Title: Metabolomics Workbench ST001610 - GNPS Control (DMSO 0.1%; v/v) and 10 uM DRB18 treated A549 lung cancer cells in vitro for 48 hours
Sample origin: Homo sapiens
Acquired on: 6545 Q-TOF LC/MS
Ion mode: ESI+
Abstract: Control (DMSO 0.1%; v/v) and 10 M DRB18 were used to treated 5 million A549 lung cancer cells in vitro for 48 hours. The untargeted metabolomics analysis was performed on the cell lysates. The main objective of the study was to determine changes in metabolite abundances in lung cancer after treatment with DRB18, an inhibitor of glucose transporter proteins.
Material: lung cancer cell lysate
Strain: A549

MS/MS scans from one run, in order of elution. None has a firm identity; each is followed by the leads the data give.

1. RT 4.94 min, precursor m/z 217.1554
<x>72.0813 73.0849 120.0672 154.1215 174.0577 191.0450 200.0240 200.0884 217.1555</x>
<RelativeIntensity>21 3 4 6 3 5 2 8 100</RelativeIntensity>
<ann>"C4H10N+ loss of C6H11NO3" "" "C7H8N2+•" "C9H16NO+ loss of CH5NO2" "" "" "" "" "precursor"</ann>
Annotation: Likely formula C10H20N2O3 ([M+H]+, ion C10H21N2O3+). A better scan would help confirm this. (p = 0.88).
Structure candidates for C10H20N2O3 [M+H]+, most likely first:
Valylvaline, CC(C)C(N)C(=O)NC(C(=O)O)C(C)C, p=25%
2-(2-aminopentanoylamino)-3-methylbutanoic acid, CCCC(N)C(=O)NC(C(=O)O)C(C)C, p=5%
other, p=70%

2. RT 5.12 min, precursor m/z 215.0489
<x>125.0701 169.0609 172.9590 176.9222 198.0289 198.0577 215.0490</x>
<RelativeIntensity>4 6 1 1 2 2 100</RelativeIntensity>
<ann>"C6H9N2O+ loss of C2H2O2S" "C7H9N2O3+ loss of CH2S" "" "" "" "" "precursor"</ann>
Annotation: Likely formula C8H10N2O3S ([M+H]+, ion C8H11N2O3S+). (p = 0.82).
Structure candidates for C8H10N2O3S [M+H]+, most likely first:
Sulfacetamide, CC(=O)NS(=O)(=O)c1ccc(N)cc1, p=15%
other, p=85%

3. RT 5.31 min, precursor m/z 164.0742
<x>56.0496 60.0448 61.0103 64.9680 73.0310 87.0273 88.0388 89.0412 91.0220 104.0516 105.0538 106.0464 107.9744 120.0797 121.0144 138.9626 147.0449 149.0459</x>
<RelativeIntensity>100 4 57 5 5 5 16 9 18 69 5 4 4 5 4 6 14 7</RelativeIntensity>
<ann>"C3H6N+ loss of C3H8O2S" "C2H6NO+ loss of C4H8OS" "C2H5S+ loss of C4H9NO2" "" "" "" "C3H6NO2+ loss of C3H8S" "C4H9S+ loss of C2H5NO2" "C3H7OS+ loss of C3H7NO" "" "" "" "" "" "" "" "" ""</ann>
Annotation: Best ion formula, uncertain: C6H14NO2S+. This spectrum alone may not be enough to confirm it. (p = 0.67)

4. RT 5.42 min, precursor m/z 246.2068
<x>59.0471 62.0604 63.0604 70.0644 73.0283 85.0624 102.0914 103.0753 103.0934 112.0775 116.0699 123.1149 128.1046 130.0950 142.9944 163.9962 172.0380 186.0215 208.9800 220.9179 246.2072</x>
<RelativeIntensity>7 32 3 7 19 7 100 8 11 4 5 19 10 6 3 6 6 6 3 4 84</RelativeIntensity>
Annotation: Ranked ion formulas (unconfirmed): C13H28NO3+, score 0.50. If C13H28NO3+: fragment formulas: 116.0699 C5H10NO2+, 103.0753 C5H11O2+, 102.0914 C5H12NO+, 73.0283 C3H5O2+, 70.0644 C4H8N+, 62.0604 C2H8NO+. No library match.

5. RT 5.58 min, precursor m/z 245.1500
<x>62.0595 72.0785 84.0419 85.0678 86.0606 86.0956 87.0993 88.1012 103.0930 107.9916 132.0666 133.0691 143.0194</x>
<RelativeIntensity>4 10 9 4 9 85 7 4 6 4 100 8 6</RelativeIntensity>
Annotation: The ion is C11H21N2O4+. A better scan would help confirm this.

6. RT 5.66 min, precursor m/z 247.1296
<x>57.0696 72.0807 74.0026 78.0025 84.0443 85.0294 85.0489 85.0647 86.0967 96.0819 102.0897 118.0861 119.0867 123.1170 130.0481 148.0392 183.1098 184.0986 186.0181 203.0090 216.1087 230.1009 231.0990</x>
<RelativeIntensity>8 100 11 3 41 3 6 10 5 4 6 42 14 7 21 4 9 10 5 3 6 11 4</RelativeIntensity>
<ann>"C4H9+ loss of C6H10N2O5" "C4H10N+ loss of C6H9NO5" "" "" "C4H6NO+ loss of C6H13NO4" "" "" "C5H9O+ loss of C5H10N2O4" "C5H12N+ loss of C5H7NO5" "" "" "C5H12NO2+ loss of C5H7NO3" "" "C9H15+ loss of CH4N2O5" "" "C8H6NO2+ loss of C2H13NO3" "" "" "" "" "" "C10H16NO5+ loss of NH3" ""</ann>
Annotation: [M+H]+ of C10H18N2O5; best candidate, uncertain: gamma-glutamylvaline, CC(C)C(NC(=O)CCC(N)C(=O)O)C(=O)O. Class: Carboxylic acids and derivatives. (p = 0.67).
Structure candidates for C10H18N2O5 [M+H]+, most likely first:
gamma-glutamylvaline, CC(C)C(NC(=O)CCC(N)C(=O)O)C(=O)O, p=67%
2-amino-5-[[(1S)-1-carboxybutyl]amino]-5-oxopentanoic acid, CCCC(NC(=O)CCC(N)C(=O)O)C(=O)O, p=4%
other, p=29%

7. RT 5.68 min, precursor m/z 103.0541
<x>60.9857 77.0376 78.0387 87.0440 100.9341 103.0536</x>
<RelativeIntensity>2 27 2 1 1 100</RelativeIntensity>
<ann>"" "C6H5+ loss of C2H2" "" "" "" "precursor"</ann>
Annotation: Best ion formula, uncertain: C8H7+. A better scan would help confirm this. (p = 0.89)

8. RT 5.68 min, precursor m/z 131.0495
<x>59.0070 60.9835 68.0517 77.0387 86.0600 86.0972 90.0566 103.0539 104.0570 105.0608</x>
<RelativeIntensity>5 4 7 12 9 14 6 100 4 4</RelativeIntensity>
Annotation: Mass differences fit CO to 103.0539. Fragments with one fitting formula: 103.0539 C8H7+, 77.0387 C6H5+. Formula: undetermined. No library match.

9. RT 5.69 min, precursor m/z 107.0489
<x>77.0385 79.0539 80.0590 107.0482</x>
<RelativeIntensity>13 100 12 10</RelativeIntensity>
<ann>"C6H5+ loss of CH2O" "C6H7+ loss of CO" "" "precursor"</ann>
Annotation: Best ion formula, uncertain: C7H7O+. (p = 0.81)

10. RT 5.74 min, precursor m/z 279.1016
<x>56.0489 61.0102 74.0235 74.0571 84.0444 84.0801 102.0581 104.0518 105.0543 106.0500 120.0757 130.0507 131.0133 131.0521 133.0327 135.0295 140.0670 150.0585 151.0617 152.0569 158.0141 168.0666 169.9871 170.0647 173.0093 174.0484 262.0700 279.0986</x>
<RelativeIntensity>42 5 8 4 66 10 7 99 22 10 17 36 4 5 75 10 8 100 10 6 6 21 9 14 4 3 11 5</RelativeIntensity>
<ann>"C3H6N+" "C2H5S+" "C2H4NO2+" "" "C4H6NO+ loss of C6H13NO4S" "C5H10N+ loss of C5H9NO5S" "" "C4H10NS+ loss of C6H9NO5" "" "C3H8NO3+ loss of C7H11NO2S" "" "" "" "" "" "C4H7O5+ loss of C6H12N2S" "" "C5H12NO2S+ loss of C5H7NO3" "" "" "" "" "" "" "" "" "" "precursor"</ann>
Annotation: Likely gamma-Glutamylmethionine, CSCCC(NC(=O)CCC(N)C(=O)O)C(=O)O or a close isomer (C10H18N2O5S, [M+H]+). Class: Carboxylic acids and derivatives. A better scan would help confirm this. (p = 0.75).
Structure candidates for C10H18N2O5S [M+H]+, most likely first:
gamma-Glutamylmethionine, CSCCC(NC(=O)CCC(N)C(=O)O)C(=O)O, p=40%
other, p=60%

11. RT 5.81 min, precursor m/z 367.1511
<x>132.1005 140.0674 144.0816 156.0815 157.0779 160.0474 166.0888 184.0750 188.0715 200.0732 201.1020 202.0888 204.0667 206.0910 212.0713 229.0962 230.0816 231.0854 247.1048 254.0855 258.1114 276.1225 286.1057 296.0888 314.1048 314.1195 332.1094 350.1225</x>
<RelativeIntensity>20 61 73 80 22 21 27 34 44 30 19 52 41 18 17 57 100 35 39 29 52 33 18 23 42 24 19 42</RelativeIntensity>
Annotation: Mass differences fit NH3 to 350.1225. Formula: undetermined. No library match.

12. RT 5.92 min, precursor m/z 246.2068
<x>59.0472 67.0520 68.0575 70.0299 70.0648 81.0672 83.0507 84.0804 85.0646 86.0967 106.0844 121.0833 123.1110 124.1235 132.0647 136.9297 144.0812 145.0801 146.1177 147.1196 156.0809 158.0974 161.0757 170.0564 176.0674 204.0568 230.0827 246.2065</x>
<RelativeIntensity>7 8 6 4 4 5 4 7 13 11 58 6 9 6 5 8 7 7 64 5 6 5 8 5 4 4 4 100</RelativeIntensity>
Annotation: Likely formula C13H27NO3 ([M+H]+, ion C13H28NO3+).

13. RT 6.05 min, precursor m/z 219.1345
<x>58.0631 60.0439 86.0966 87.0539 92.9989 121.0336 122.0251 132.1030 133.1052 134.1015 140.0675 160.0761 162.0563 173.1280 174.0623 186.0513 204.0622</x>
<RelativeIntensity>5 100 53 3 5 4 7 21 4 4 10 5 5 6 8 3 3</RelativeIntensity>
<ann>"" "C2H6NO+ loss of C7H13NO3" "C5H12N+ loss of C4H7NO4" "" "" "" "" "" "" "" "" "" "" "C8H17N2O2+ loss of CH2O2" "" "" ""</ann>
Annotation: Likely formula C9H18N2O4 ([M+H]+, ion C9H19N2O4+). Class: Carboxylic acids and derivatives. A better scan would help confirm this. (p = 0.93).
Structure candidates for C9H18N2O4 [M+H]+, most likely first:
Serylleucine, CC(C)CC(NC(=O)C(N)CO)C(=O)O, p=30%
Ser-Ile, CCC(C)C(NC(=O)C(N)CO)C(=O)O, p=12%
other, p=58%

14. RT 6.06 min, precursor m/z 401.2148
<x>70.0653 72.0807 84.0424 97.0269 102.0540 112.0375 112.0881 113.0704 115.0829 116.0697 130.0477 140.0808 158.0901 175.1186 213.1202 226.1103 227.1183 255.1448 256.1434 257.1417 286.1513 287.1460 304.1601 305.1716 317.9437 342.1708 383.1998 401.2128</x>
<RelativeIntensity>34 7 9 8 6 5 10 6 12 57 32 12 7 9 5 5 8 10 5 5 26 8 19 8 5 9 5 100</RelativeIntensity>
<ann>"C4H8N+" "C4H10N+" "" "C3H3N3O+•" "C4H8NO2+" "" "" "C5H9N2O+" "" "C5H10NO2+" "" "C6H10N3O+" "" "C6H15N4O2+" "" "" "C14H15N2O+ loss of C2H14N4O5" "C11H19N4O3+ loss of C5H10N2O3" "C15H18N3O+ loss of CH11N3O5" "" "C11H20N5O4+ loss of C5H9NO2" "C10H19N6O4+ loss of C6H10O2" "C11H22N5O5+ loss of C5H7NO" "C14H21N6O2+ loss of C2H8O4" "" "" "" "precursor"</ann>
Annotation: Likely formula C16H28N6O6 ([M+H]+, ion C16H29N6O6+). Class: Polypeptides. A better scan would help confirm this. (p = 0.89)

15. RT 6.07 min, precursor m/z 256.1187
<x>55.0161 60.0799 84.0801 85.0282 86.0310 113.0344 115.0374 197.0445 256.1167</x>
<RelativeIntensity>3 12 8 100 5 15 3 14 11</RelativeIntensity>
<ann>"" "C3H10N+ loss of C9H8O5" "C5H10N+ loss of C7H8O5" "C4H5O2+ loss of C8H13NO3" "" "" "" "C9H9O5+ loss of C3H9N" "precursor"</ann>
Annotation: [M+H]+ of C12H17NO5; best candidate, uncertain: 2-furoylcarnitine, C[N+](C)(C)CC(CC(=O)[O-])OC(=O)c1ccco1. (p = 0.62).
Structure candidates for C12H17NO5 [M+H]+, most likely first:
2-furoylcarnitine, C[N+](C)(C)CC(CC(=O)[O-])OC(=O)c1ccco1, p=62%
other, p=38%

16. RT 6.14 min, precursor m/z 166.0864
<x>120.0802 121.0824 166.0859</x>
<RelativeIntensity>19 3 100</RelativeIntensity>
<ann>"C8H10N+ phenylalanine immonium" "" "precursor"</ann>
Annotation: [M+H]+ of C9H11NO2, probably Phenylalanine, NC(Cc1ccccc1)C(=O)O. Class: Carboxylic acids and derivatives. A better scan would help confirm this. (p = 0.82).
Structure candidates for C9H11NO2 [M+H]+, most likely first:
Phenylalanine, NC(Cc1ccccc1)C(=O)O, p=82%
other, p=18%

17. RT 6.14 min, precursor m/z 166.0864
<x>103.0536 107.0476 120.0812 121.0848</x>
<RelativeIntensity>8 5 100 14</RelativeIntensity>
<ann>"C8H7+ loss of CH5NO2" "" "C8H10N+ loss of CH2O2" ""</ann>
Annotation: Best ion formula, uncertain: C9H12NO2+. May be an in-source fragment. (p = 0.64)

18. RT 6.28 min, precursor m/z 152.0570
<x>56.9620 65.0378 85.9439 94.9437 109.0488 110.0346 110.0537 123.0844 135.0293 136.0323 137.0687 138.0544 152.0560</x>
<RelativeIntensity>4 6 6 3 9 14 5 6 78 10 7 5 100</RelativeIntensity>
<ann>"" "" "" "" "" "C4H4N3O+ loss of CH2N2" "" "" "C5H3N4O+ loss of NH3" "" "" "" "precursor"</ann>
Annotation: The ion is C5H6N5O+. Class: Imidazopyrimidines. A better scan would help confirm this. (p = 0.98)

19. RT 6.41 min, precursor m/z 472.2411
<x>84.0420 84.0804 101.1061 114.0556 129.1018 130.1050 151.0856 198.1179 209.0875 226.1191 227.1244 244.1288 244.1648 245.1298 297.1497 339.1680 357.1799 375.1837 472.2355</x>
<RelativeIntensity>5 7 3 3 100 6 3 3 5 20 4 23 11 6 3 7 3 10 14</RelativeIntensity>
<ann>"" "C5H10N+" "" "" "C6H13N2O+" "" "" "" "C5H13N4O5+" "C10H16N3O3+" "" "C10H18N3O4+" "C11H22N3O3+" "" "" "" "" "" "precursor"</ann>
Annotation: [M+H]+ of C20H33N5O8; a weak lead is CC(=O)NC(C)C(=O)NC(CC(=O)O)C(=O)NC(CCCCN)C(=O)N1CCCC1C(=O)O or something close to it. Class: Carboxylic acids and derivatives. (p = 0.52).
Structure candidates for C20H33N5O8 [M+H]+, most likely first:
CC(=O)NC(C)C(=O)NC(CC(=O)O)C(=O)NC(CCCCN)C(=O)N1CCCC1C(=O)O, p=52%
other, p=48%
